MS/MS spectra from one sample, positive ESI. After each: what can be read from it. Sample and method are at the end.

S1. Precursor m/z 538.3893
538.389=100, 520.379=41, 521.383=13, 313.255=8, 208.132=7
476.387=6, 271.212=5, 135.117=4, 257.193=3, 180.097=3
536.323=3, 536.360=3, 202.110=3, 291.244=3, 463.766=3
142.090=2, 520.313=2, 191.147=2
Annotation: Best ion formula, uncertain: C34H52NO4+. RT 6.4 min.
Fragment ions: 135.117: C10H15+; 476.387: C33H50NO+ (loss of CH2O3); 520.379: C34H50NO3+ (loss of H2O); 538.389: precursor

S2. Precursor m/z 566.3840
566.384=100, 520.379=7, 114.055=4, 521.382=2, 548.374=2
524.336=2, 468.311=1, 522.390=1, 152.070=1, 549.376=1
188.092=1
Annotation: Mass differences fit H2O to 548.374, C3H6 to 524.336, CH2O2 to 520.379. Small ions: 114.055 C5H8NO2+. RT 6.4 min.

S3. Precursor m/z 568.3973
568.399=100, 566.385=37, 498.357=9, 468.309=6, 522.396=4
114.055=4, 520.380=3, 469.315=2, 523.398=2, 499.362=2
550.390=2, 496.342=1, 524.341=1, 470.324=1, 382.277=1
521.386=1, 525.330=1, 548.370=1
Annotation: Tentative formulas, best first: C35H54NO5+ (score 0.71, explains 69%). If C35H54NO5+: assigned ions: 550.390 C35H52NO4+, 522.396 C34H52NO3+, 520.380 C34H50NO3+, 498.357 C31H48NO4+, 496.342 C31H46NO4+, 468.309 C29H42NO4+, 114.055 C5H8NO2+. RT 6.4 min.

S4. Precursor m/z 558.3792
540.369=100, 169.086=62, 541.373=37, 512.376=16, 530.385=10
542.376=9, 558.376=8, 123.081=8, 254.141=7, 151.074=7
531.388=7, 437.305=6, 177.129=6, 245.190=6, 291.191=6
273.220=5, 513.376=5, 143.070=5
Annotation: Best ion formula, uncertain: C33H52NO6+. RT 6.5 min.
Fragment ions: 123.081: C8H11O+; 143.070: C7H11O3+; 169.086: C9H13O3+; 177.129: C12H17O+; 245.190: C17H25O+; 273.220: C19H29O+; 437.305: C29H41O3+; 530.385: C32H52NO5+ (loss of CO); 540.369: C33H50NO5+ (loss of H2O); 558.376: precursor

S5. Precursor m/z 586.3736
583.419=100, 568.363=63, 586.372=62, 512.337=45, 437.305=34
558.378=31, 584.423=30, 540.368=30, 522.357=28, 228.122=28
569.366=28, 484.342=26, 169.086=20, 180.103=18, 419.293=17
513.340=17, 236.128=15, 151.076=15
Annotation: Best ion formula, uncertain: C34H52NO7+. RT 6.3 min.
Fragment ions: 151.076: C9H11O2+; 169.086: C9H13O3+; 180.103: C10H14NO2+; 228.122: C11H18NO4+; 236.128: C13H18NO3+; 437.305: C29H41O3+; 484.342: C30H46NO4+; 512.337: C31H46NO5+ (loss of C3H6O2); 522.357: C33H48NO4+ (loss of CH2O2 + H2O); 540.368: C33H50NO5+ (loss of CH2O2); 558.378: C33H52NO6+ (loss of CO); 568.363: C34H50NO6+ (loss of H2O); 586.372: precursor

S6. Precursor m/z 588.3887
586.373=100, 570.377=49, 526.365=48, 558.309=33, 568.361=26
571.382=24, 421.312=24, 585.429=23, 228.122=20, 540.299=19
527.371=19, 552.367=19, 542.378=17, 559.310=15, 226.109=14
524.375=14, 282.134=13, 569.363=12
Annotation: Best ion formula, uncertain: C34H54NO7+. RT 6.4 min.

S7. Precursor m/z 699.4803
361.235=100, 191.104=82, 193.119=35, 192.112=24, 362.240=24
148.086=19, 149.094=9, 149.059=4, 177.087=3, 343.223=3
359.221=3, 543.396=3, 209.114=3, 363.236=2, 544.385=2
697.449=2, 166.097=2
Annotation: Best ion formula, uncertain: C40H68NaO8+. RT 6.5 min.
Fragment ions: 149.094: C8H14NaO+; 191.104: C10H16NaO2+; 361.235: C20H34NaO4+

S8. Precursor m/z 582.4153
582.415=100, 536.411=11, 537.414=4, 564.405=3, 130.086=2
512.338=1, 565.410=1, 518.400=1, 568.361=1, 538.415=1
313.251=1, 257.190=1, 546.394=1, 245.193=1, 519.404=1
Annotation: Best ion formula, uncertain: C36H56NO5+. RT 6.4 min.
Fragment ions: 130.086: C6H12NO2+; 257.190: C18H25O+; 512.338: C31H46NO5+ (loss of C5H10); 518.400: C35H52NO2+ (loss of CH2O2 + H2O); 536.411: C35H54NO3+ (loss of CH2O2); 546.394: C36H52NO3+ (loss of 2 H2O); 564.405: C36H54NO4+ (loss of H2O); 582.415: precursor

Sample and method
Organism: Acinonyx jubatus
Mass spectrometer: maXis
Project: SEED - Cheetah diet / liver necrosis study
